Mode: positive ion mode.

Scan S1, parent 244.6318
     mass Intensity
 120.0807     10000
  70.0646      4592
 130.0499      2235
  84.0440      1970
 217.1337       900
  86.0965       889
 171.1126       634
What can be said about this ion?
No confident formula. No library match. Observed at 1.4 min.

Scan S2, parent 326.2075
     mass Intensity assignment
 213.1237     10000 C10H17N2O3+
  70.0646      6592  C4H8N+
 211.1444      5576 C11H19N2O2+
 326.2077      4250 precursor
 116.0706      2881 C5H10NO2+
 183.1497      2072 C10H19N2O+
  86.0963      1826 C5H12N+
 126.0553       280
Identity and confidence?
Tentatively Ile-Pro-Pro, CCC(C)C(N)C(=O)N1CCCC1C(=O)N1CCCC1C(=O)O or a related isomer (C16H27N3O4, [M+H]+). Observed at 1.5 min.
Ranked candidates for C16H27N3O4 [M+H]+: Ile-Pro-Pro, CCC(C)C(N)C(=O)N1CCCC1C(=O)N1CCCC1C(=O)O: 57%; Leu-Pro-Pro, CC(C)CC(N)C(=O)N1CCCC1C(=O)N1CCCC1C(=O)O: 13%; none of these: 30%

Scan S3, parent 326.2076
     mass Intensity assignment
 213.1241     10000 C10H17N2O3+
 211.1446      5293 C11H19N2O2+
  70.0647      4968  C4H8N+
 326.2085      4321 precursor
 116.0708      2654 C5H10NO2+
 183.1497      2162 C10H19N2O+
  86.0965      1708 C5H12N+
 126.0546       218
Best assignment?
Tentatively Ile-Pro-Pro, CCC(C)C(N)C(=O)N1CCCC1C(=O)N1CCCC1C(=O)O or a related isomer (C16H27N3O4, [M+H]+). Observed at 1.6 min.
Ranked candidates for C16H27N3O4 [M+H]+: Ile-Pro-Pro, CCC(C)C(N)C(=O)N1CCCC1C(=O)N1CCCC1C(=O)O: 56%; Leu-Pro-Pro, CC(C)CC(N)C(=O)N1CCCC1C(=O)N1CCCC1C(=O)O: 13%; none of these: 31%

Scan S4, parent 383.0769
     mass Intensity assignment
 383.0771     10000 precursor
 312.0402      8208 C11H16Cl2NO5+ from *NC1C2C(=C(O)CC(O)C2O)C(=O)OC1(C)C(Cl)Cl
 314.0374      3105
 365.0664      1840 C14H19Cl2N2O5+ (loss of H2O)
 294.0301      1810 C11H14Cl2NO4+ (loss of C3H7NO2)
 104.0261      1003 C4H7ClN+
 322.0246       909 C12H14Cl2NO5+ (loss of C2H7NO)
 276.0194       773 C11H12Cl2NO3+
 367.0645       723
 296.0269       710
What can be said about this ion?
Likely Bactobolin, CC(N)C(=O)NC1C2C(=C(O)CC(O)C2O)C(=O)OC1(C)C(Cl)Cl (C14H20Cl2N2O6, [M+H]+). Observed at 1.6 min.
Ranked candidates for C14H20Cl2N2O6 [M+H]+: Bactobolin, CC(N)C(=O)NC1C2C(=C(O)CC(O)C2O)C(=O)OC1(C)C(Cl)Cl: 70%; CC(N)C(=O)NC1C2C(=O)C(=O)C(O)C(O)C2COC1(C)C(Cl)Cl: 3%; none of these: 27%

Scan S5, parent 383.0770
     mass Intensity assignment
 383.0774     10000 precursor
 312.0404      8428 C11H16Cl2NO5+ from *NC1C2C(=C(O)CC(O)C2O)C(=O)OC1(C)C(Cl)Cl
 314.0376      3030
 294.0303      1826 C11H14Cl2NO4+ (loss of C3H7NO2)
 365.0670      1744 C14H19Cl2N2O5+ (loss of H2O)
 104.0261      1097 C4H7ClN+
 322.0250      1080 C12H14Cl2NO5+ (loss of C2H7NO)
 276.0193       940 C11H12Cl2NO3+
 296.0276       756
 367.0628       734
What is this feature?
Likely Bactobolin, CC(N)C(=O)NC1C2C(=C(O)CC(O)C2O)C(=O)OC1(C)C(Cl)Cl (C14H20Cl2N2O6, [M+H]+). Observed at 1.6 min.
Ranked candidates for C14H20Cl2N2O6 [M+H]+: Bactobolin, CC(N)C(=O)NC1C2C(=C(O)CC(O)C2O)C(=O)OC1(C)C(Cl)Cl: 70%; CC(N)C(=O)NC1C2C(=O)C(=O)C(O)C(O)C2COC1(C)C(Cl)Cl: 3%; none of these: 27%

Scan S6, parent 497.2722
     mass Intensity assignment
 230.1139     10000 C9H16N3O4+
 497.2718      3645 precursor
 127.0867      3596 C6H11N2O+
 155.0819      3240 C7H11N2O2+
  70.0646      2600  C4H8N+
 263.1386       621 C14H19N2O3+
  86.0957       424 C5H12N+
What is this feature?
Tentatively CCC(C)C(NC(=O)C1CCCN1C(=O)CN)C(=O)N1CCCC1C(=O)NC(CC(N)=O)C(=O)O or a related isomer (C22H36N6O7, [M+H]+). Observed at 1.6 min.
Ranked candidates for C22H36N6O7 [M+H]+: CCC(C)C(NC(=O)C1CCCN1C(=O)CN)C(=O)N1CCCC1C(=O)NC(CC(N)=O)C(=O)O: 20%; CC(C)CC(NC(=O)C1CCCN1C(=O)CN)C(=O)N1CCCC1C(=O)NC(CC(N)=O)C(=O)O (in silico): 6%; none of these: 74%

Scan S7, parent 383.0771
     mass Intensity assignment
 383.0773     10000 precursor
 312.0404      8511 C11H16Cl2NO5+ from *NC1C2C(=C(O)CC(O)C2O)C(=O)OC1(C)C(Cl)Cl
 314.0378      3201
 294.0302      2010 C11H14Cl2NO4+ (loss of C3H7NO2)
 365.0671      1803 C14H19Cl2N2O5+ (loss of H2O)
 104.0260      1097 C4H7ClN+
 322.0252       943 C12H14Cl2NO5+ (loss of C2H7NO)
 276.0195       874 C11H12Cl2NO3+
 296.0275       746
 367.0649       734
Best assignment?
Likely Bactobolin, CC(N)C(=O)NC1C2C(=C(O)CC(O)C2O)C(=O)OC1(C)C(Cl)Cl (C14H20Cl2N2O6, [M+H]+). Observed at 1.7 min.
Ranked candidates for C14H20Cl2N2O6 [M+H]+: Bactobolin, CC(N)C(=O)NC1C2C(=C(O)CC(O)C2O)C(=O)OC1(C)C(Cl)Cl: 70%; CC(N)C(=O)NC1C2C(=O)C(=O)C(O)C(O)C2COC1(C)C(Cl)Cl: 3%; none of these: 27%

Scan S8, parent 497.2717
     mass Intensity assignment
 230.1140     10000 C9H16N3O4+
 497.2722      3567 precursor
 127.0868      3557 C6H11N2O+
 155.0818      3171 C7H11N2O2+
  70.0646      3132  C4H8N+
 263.1389       467 C14H19N2O3+
  86.0966       423 C5H12N+
What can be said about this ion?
Tentatively CCC(C)C(NC(=O)C1CCCN1C(=O)CN)C(=O)N1CCCC1C(=O)NC(CC(N)=O)C(=O)O or a related isomer (C22H36N6O7, [M+H]+). Observed at 1.7 min.
Ranked candidates for C22H36N6O7 [M+H]+: CCC(C)C(NC(=O)C1CCCN1C(=O)CN)C(=O)N1CCCC1C(=O)NC(CC(N)=O)C(=O)O: 20%; CC(C)CC(NC(=O)C1CCCN1C(=O)CN)C(=O)N1CCCC1C(=O)NC(CC(N)=O)C(=O)O (in silico): 6%; none of these: 74%

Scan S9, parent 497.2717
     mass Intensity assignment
 230.1140     10000 C9H16N3O4+
 497.2721      3965 precursor
 127.0867      3804 C6H11N2O+
  70.0646      3093  C4H8N+
 155.0816      2964 C7H11N2O2+
 213.0877       948
 263.1405       439
 116.0707       416 C5H10NO2+
Which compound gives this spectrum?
Tentatively CCC(C)C(NC(=O)C1CCCN1C(=O)CN)C(=O)N1CCCC1C(=O)NC(CC(N)=O)C(=O)O or a related isomer (C22H36N6O7, [M+H]+). Observed at 1.7 min.
Ranked candidates for C22H36N6O7 [M+H]+: CCC(C)C(NC(=O)C1CCCN1C(=O)CN)C(=O)N1CCCC1C(=O)NC(CC(N)=O)C(=O)O: 20%; CC(C)CC(NC(=O)C1CCCN1C(=O)CN)C(=O)N1CCCC1C(=O)NC(CC(N)=O)C(=O)O (in silico): 6%; none of these: 74%

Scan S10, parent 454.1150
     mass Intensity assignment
 311.0561     10000 C11H17Cl2N2O4+
 454.1142      8740 precursor
 115.0865      6108 C5H11N2O+
 383.0772      4807 C14H21Cl2N2O6+ (loss of C3H5NO)
 143.0816      4360 C6H11N2O2+
 293.0453      3313 C11H15Cl2N2O3+
 154.0501      2942 C7H8NO3+
 435.1201      2505
 261.1238      2236 C14H17N2O3+
 437.1160      2020
What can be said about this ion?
C17H26Cl2N3O7+; most likely C17H25Cl2N3O7 as [M+H]+. No structure assigned. A better scan would help confirm this. Observed at 1.7 min.
Ranked candidates for C17H25Cl2N3O7 [M+H]+: CC(N)C(=O)CC(NC1C2C(C(=O)CC(O)C2O)C(=O)OC1(C)C(Cl)Cl)C(N)=O: 27%; CC(N)C(=O)NC(C)C(=O)NC1C2C(=C(O)OC1(C)C(Cl)Cl)C(=O)CC(O)C2O (in silico): 4%; none of these: 69%

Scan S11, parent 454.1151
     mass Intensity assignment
 311.0564     10000 C11H17Cl2N2O4+
 454.1143      7266 precursor
 115.0865      6108 C5H11N2O+
 143.0817      4231 C6H11N2O2+
 383.0773      4160 C14H21Cl2N2O6+ (loss of C3H5NO)
 293.0454      3052 C11H15Cl2N2O3+
 154.0501      2820 C7H8NO3+
 435.1195      2561
 261.1237      2559 C14H17N2O3+
 437.1161      1924
Which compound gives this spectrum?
C17H26Cl2N3O7+; most likely C17H25Cl2N3O7 as [M+H]+. No structure assigned. A better scan would help confirm this. Observed at 1.7 min.
Ranked candidates for C17H25Cl2N3O7 [M+H]+: CC(N)C(=O)CC(NC1C2C(C(=O)CC(O)C2O)C(=O)OC1(C)C(Cl)Cl)C(N)=O: 27%; CC(N)C(=O)NC(C)C(=O)NC1C2C(=C(O)OC1(C)C(Cl)Cl)C(=O)CC(O)C2O (in silico): 4%; none of these: 69%

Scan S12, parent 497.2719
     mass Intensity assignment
 230.1140     10000 C9H16N3O4+
 127.0868      5093 C6H11N2O+
  70.0646      4429  C4H8N+
 155.0816      3850 C7H11N2O2+
 497.2718      3416 precursor
 213.0872      1041 C9H13N2O4+
  86.0962       551 C5H12N+
 263.1405       428
 116.0707       369
What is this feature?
Tentatively CCC(C)C(NC(=O)C1CCCN1C(=O)CN)C(=O)N1CCCC1C(=O)NC(CC(N)=O)C(=O)O or a related isomer (C22H36N6O7, [M+H]+). Class: Polypeptides. Observed at 1.9 min.
Ranked candidates for C22H36N6O7 [M+H]+: CCC(C)C(NC(=O)C1CCCN1C(=O)CN)C(=O)N1CCCC1C(=O)NC(CC(N)=O)C(=O)O: 20%; CC(C)CC(NC(=O)C1CCCN1C(=O)CN)C(=O)N1CCCC1C(=O)NC(CC(N)=O)C(=O)O (in silico): 6%; none of these: 74%

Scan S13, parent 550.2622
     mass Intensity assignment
 550.2615     10000 precursor
 235.0829      9854 C10H11N4O3+
 304.1049      6953 C13H14N5O4+
 322.1153      4883 C13H16N5O5+
 294.1196      1898 C12H16N5O4+
 435.1980      1667 C19H27N6O6+
 217.0729       899
  86.0963       737 C5H12N+
 190.0611       617 C9H8N3O2+
 263.1408       368
Which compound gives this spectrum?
Tentative composition C24H36N7O8+. Observed at 1.9 min.

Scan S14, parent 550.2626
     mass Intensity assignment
 550.2611     10000 precursor
 235.0825      9336 C10H11N4O3+
 304.1040      7705 C13H14N5O4+
 322.1140      3972 C13H16N5O5+
 435.1993      1833 C19H27N6O6+
 294.1198      1832 C12H16N5O4+
 217.0723       964 C10H9N4O2+
 116.0704       740 C5H10NO2+
 190.0610       692 C9H8N3O2+
 259.0821       228
Best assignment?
Tentative composition C24H36N7O8+. Observed at 1.9 min.

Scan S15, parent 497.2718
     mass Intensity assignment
 230.1137     10000 C9H16N3O4+
 127.0865      4331 C6H11N2O+
 497.2712      4060 precursor
  70.0644      3662  C4H8N+
 155.0815      3079 C7H11N2O2+
 263.1388       889 C14H19N2O3+
  86.0962       462 C5H12N+
Annotation?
Tentatively CCC(C)C(NC(=O)C1CCCN1C(=O)CN)C(=O)N1CCCC1C(=O)NC(CC(N)=O)C(=O)O or a related isomer (C22H36N6O7, [M+H]+). Observed at 1.9 min.
Ranked candidates for C22H36N6O7 [M+H]+: CCC(C)C(NC(=O)C1CCCN1C(=O)CN)C(=O)N1CCCC1C(=O)NC(CC(N)=O)C(=O)O: 20%; CC(C)CC(NC(=O)C1CCCN1C(=O)CN)C(=O)N1CCCC1C(=O)NC(CC(N)=O)C(=O)O (in silico): 6%; none of these: 74%

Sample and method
Source: Burkholderia thailandensis
Acquired on: impact II
Preparation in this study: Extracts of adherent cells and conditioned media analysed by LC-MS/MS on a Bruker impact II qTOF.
This injection: strain: E264; material: bacterial culture extract
Study: Burkholderia thailandensis-exposed Murine Airway Epithelial and Murine Macrophage Cells and Monocultures
Repository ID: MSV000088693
